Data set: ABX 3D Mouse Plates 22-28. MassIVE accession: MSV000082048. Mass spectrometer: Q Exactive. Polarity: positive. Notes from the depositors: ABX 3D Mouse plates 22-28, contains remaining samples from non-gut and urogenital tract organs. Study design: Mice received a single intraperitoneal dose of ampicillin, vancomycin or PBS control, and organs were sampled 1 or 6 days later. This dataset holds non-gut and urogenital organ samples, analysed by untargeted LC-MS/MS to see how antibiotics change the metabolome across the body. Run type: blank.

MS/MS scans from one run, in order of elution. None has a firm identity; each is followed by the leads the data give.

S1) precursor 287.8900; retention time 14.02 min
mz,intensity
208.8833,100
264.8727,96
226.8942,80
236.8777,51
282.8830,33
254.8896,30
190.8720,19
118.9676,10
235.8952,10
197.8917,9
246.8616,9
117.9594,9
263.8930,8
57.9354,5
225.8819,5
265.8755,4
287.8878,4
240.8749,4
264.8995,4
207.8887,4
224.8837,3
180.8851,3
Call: Likely inorganic or metal-containing ion. (p = 0.80)

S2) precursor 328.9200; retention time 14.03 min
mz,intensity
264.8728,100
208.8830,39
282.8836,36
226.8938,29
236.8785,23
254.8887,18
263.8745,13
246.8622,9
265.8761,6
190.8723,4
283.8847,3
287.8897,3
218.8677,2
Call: Likely inorganic or metal-containing ion. (p = 0.80)

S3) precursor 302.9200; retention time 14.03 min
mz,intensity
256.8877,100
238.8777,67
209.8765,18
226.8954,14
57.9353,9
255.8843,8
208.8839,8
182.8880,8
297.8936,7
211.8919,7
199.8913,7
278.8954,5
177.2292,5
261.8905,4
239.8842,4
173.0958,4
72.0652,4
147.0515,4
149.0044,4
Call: Likely inorganic or metal-containing ion. (p = 0.80)
